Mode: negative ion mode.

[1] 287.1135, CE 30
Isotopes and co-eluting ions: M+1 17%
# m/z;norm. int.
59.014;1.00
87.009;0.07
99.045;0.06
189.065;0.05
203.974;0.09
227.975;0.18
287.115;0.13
Best ion formula, uncertain: C13H19O7-. (p = 0.56). It comes off at 8.7 min.
Peak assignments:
- 59.014 C2H3O2-
- 87.009 C3H3O3-
- 99.045 C5H7O2- loss of C8H12O5
- 287.115 precursor

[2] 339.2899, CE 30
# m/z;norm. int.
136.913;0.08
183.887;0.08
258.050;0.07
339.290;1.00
The ion is C21H39O3-. This scan alone may not settle the call. The spectrum may be mixed. It comes off at 8.7 min.

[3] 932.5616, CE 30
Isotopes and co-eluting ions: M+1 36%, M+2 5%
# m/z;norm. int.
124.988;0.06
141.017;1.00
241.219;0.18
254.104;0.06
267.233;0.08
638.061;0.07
Best ion formula, uncertain: C49H84NNaO12P-. Another ion of the same compound would help confirm this. (p = 0.78). It comes off at 8.7 min.
Peak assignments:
- 141.017 C4H6NaO4-
- 254.104 C12H16NO5-
- 267.233 C17H31O2-

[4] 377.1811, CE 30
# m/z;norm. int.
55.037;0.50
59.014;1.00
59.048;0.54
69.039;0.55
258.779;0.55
Best ion formula, uncertain: C17H29O9-. Some main peaks are unassigned, so the spectrum may be mixed. The spectrum may be mixed. It comes off at 8.7 min.

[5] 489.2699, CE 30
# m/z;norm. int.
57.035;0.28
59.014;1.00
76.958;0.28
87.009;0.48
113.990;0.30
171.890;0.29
Best ion formula, uncertain: C24H41O10-. This scan alone may not settle the call. (p = 0.86) The spectrum may be mixed. It comes off at 8.7 min.
Peak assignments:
- 57.035 C3H5O-
- 59.014 C2H3O2-
- 87.009 C3H3O3-

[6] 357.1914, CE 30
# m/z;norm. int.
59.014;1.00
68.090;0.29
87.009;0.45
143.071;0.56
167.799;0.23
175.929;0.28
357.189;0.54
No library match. Candidate ion formulas, none certain: C18H29O7- (61% of fragment height). If C18H29O7-: assigned ions: 143.071 C7H11O3-, 87.009 C3H3O3-, 59.014 C2H3O2-. The spectrum may be mixed. It comes off at 8.7 min.

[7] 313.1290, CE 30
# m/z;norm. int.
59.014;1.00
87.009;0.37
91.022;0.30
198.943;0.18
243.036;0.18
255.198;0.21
Best ion formula, uncertain: C15H21O7-. This scan alone may not settle the call. (p = 0.83) The spectrum may be mixed. It comes off at 8.7 min.
Peak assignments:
- 59.014 C2H3O2-
- 87.009 C3H3O3-

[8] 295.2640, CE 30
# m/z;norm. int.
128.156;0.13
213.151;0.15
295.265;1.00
Best ion formula, uncertain: C19H35O2-. This scan alone may not settle the call. The spectrum may be mixed. It comes off at 8.7 min.

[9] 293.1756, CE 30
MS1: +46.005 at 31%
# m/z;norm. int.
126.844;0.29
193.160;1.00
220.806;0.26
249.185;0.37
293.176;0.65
Ion C17H25O4-, likely [M-H]- of C17H26O4; structure open. (p = 0.89). It comes off at 8.7 min.
Peak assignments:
- 193.160 C13H21O- loss of C4H4O3
- 249.185 C16H25O2- loss of CO2
- 293.176 precursor

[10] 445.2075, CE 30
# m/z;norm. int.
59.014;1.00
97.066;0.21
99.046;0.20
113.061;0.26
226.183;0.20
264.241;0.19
Best ion formula, uncertain: C21H33O10-. (p = 0.62) The spectrum may be mixed. It comes off at 8.7 min.
Peak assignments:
- 59.014 C2H3O2-
- 97.066 C6H9O-
- 99.046 C5H7O2-
- 113.061 C6H9O2-

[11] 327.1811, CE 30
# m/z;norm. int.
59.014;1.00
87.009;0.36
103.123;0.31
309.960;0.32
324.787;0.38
Best ion formula, uncertain: C17H27O6-. (p = 0.79) The spectrum may be mixed. It comes off at 8.7 min.
Peak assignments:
- 59.014 C2H3O2-
- 87.009 C3H3O3-

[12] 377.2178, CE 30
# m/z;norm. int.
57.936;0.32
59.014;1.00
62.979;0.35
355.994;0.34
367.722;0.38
Best ion formula, uncertain: C18H33O8-. Some main peaks are unassigned, so the spectrum may be mixed. The spectrum may be mixed. It comes off at 8.7 min.

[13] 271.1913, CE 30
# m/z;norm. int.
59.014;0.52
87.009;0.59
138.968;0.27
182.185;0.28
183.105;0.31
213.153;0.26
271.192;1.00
The ion is C15H27O4-. This scan alone may not settle the call. The spectrum may be mixed. It comes off at 8.7 min.

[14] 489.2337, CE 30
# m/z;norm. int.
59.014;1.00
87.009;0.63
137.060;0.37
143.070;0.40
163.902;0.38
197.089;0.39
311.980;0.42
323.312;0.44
Best ion formula, uncertain: C23H37O11-. This scan alone may not settle the call. (p = 0.71) The spectrum may be mixed. It comes off at 8.7 min.
Peak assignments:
- 59.014 C2H3O2-
- 87.009 C3H3O3-
- 137.060 C8H9O2-
- 143.070 C7H11O3-

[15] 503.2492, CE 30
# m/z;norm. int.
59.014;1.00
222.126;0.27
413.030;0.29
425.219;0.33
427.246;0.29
Best ion formula, uncertain: C24H39O11-. (p = 0.54) The spectrum may be mixed. It comes off at 8.7 min.
Peak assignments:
- 59.014 C2H3O2-
- 222.126 C13H18O3-•
- 425.219 C22H33O8- loss of C2H6O3

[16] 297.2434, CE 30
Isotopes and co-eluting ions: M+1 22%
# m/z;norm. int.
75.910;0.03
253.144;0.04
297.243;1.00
The ion is C18H33O3-. This scan alone may not settle the call. It comes off at 8.7 min.

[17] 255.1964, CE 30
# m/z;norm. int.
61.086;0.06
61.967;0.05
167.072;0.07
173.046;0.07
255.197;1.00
The ion is C15H27O3-. This scan alone may not settle the call. The spectrum may be mixed. It comes off at 8.8 min.

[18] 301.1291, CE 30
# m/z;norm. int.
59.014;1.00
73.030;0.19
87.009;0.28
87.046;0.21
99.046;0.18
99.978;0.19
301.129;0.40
Best ion formula, uncertain: C14H21O7-. (p = 0.87) The spectrum may be mixed. It comes off at 8.8 min.
Peak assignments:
- 59.014 C2H3O2-
- 73.030 C3H5O2-
- 87.009 C3H3O3-
- 87.046 C4H7O2-
- 99.046 C5H7O2-
- 301.129 precursor

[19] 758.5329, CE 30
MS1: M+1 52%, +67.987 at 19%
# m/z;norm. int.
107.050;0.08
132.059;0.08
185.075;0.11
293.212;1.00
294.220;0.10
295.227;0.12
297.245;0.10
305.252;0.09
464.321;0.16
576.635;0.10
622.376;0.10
Best ion formula, uncertain: C41H77NO9P-. (p = 0.66). It comes off at 8.8 min.
Peak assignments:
- 107.050 C7H7O-
- 293.212 C18H29O3-
- 294.220 C14H33NO3P-

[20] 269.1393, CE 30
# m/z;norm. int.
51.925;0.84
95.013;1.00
Best ion formula, uncertain: C14H21O5-. This scan alone may not settle the call. The spectrum may be mixed. It comes off at 8.8 min.

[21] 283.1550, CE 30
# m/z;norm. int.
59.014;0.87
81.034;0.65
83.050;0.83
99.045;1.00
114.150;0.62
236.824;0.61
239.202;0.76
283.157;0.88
Best ion formula, uncertain: C15H23O5-. (p = 0.90) The spectrum may be mixed. It comes off at 8.8 min.
Peak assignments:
- 59.014 C2H3O2-
- 81.034 C5H5O-
- 83.050 C5H7O-
- 99.045 C5H7O2- loss of C10H16O3
- 283.157 precursor

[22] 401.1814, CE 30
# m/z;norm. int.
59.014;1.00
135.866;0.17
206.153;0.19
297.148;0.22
Best ion formula, uncertain: C19H29O9-. (p = 0.64) The spectrum may be mixed. It comes off at 8.8 min.
Peak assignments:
- 59.014 C2H3O2-

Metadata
Organism or sample type: Caenorhabditis elegans
Mass spectrometer: Thermo Orbitrap ID-X Tribrid
Study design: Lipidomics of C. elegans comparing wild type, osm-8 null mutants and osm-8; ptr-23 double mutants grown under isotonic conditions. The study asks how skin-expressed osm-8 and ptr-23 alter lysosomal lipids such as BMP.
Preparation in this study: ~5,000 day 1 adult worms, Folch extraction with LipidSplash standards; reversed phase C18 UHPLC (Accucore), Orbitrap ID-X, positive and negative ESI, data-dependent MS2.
This injection: material: whole worms (day 1 adults); genotype: osm-8(dr170) ptr-23(dr180) double mutant; time: day 1 adult; medium: NGM plates with OP50, 51 mM NaCl; method: negative mode lipidomics, C18
Data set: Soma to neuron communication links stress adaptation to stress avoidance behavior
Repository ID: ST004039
